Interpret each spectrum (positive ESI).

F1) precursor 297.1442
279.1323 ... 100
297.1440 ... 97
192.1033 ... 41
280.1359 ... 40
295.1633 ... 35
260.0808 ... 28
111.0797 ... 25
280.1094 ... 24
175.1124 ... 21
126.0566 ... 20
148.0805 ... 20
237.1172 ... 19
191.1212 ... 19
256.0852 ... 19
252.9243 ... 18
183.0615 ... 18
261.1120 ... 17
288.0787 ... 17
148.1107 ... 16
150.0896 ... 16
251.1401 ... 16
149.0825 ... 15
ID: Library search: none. No formula scored well. Mass differences fit H2O to 279.1323, CH2O2 to 251.1401. tR 3.7 min.

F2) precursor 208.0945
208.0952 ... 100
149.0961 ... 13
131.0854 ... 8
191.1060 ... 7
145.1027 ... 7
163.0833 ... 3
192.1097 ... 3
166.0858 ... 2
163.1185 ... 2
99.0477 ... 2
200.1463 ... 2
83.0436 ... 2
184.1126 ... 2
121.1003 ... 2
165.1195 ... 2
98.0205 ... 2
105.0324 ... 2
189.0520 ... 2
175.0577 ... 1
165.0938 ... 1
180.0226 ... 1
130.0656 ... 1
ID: Tentative composition C9H15NNaO3+. Another ion of the same compound would help confirm this. tR 3.8 min.

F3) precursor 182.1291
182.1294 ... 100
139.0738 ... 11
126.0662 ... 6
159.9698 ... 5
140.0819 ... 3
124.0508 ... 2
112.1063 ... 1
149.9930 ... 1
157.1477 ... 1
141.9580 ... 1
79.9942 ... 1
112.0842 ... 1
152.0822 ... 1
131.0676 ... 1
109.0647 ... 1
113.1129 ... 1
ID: Tentative composition C9H16N3O+. (p = 0.58). tR 3.8 min.
Peak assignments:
109.0647 C7H9O+ (loss of C2H7N3)
124.0508 C5H6N3O+ (loss of C4H10)
126.0662 C5H8N3O+ (loss of C4H8)
140.0819 C6H10N3O+ (loss of C3H6)
152.0822 C7H10N3O+ (loss of C2H6)
182.1294 C9H16N3O+ precursor

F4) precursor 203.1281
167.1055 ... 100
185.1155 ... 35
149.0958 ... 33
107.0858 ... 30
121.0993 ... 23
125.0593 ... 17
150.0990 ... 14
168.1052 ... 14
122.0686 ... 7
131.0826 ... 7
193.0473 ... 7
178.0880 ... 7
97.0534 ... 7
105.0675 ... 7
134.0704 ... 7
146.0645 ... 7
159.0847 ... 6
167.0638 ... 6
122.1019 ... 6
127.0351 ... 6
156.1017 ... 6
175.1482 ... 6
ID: Tentative composition C10H19O4+. Another ion of the same compound would help confirm this. tR 3.8 min.

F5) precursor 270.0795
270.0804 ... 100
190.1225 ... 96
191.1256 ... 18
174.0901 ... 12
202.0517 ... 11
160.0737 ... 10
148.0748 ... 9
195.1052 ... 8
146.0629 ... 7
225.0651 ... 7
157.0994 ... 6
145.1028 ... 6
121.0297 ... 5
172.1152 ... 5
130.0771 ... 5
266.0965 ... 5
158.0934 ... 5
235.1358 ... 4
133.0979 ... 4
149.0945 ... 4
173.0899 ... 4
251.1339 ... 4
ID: C12H16NO4S+; most likely C12H15NO4S as [M+H]+. No structure assigned. (p = 0.75). tR 3.8 min.
Peak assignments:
121.0297 C7H5O2+
145.1028 C11H13+
146.0629 C6H12NOS+
148.0748 C9H10NO+
190.1225 C12H16NO+ (loss of SO3)
202.0517 C11H8NO3+ (loss of CH8OS)
270.0804 C12H16NO4S+ precursor

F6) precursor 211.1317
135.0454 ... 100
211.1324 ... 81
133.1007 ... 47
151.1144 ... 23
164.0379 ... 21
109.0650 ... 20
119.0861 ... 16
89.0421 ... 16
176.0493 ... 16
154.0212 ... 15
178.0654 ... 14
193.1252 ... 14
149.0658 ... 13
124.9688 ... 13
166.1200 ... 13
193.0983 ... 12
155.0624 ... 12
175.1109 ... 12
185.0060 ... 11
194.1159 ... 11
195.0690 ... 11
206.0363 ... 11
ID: Ion formula C12H19O3+; adduct and structure open. This scan alone may not settle the call. Much of the strong signal is not assigned to this ion. tR 3.9 min.

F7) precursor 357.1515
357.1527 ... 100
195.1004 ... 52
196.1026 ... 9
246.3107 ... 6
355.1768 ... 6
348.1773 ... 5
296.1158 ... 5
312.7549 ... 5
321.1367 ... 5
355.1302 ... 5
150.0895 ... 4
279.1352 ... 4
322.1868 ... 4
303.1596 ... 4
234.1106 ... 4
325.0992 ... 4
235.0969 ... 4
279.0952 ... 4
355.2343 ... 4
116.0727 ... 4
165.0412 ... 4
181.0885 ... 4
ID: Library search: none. No formula scored well. Mass differences fit C6H10O5 to 195.1004. tR 3.9 min.

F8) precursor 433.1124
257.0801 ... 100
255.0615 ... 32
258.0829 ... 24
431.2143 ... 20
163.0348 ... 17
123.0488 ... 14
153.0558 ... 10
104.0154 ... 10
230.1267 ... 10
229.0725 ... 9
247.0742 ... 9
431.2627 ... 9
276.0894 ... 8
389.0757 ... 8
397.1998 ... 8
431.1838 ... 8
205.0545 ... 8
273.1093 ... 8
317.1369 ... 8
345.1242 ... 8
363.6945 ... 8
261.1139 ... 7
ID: Ion formula C21H21O10+; adduct and structure open. This scan alone may not settle the call. tR 3.9 min.

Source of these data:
Sample origin: Mus musculus
Mass spectrometer: Bruker impact HD (Q-TOF)
Preparation in this study: Untargeted LC-MS/MS on a Bruker impact HD Q-TOF of extracts from maternal and fetal tissues, serum, urine, feces and cecal content.
Sample: material: urine; time: embryonic day 17.5
Dataset: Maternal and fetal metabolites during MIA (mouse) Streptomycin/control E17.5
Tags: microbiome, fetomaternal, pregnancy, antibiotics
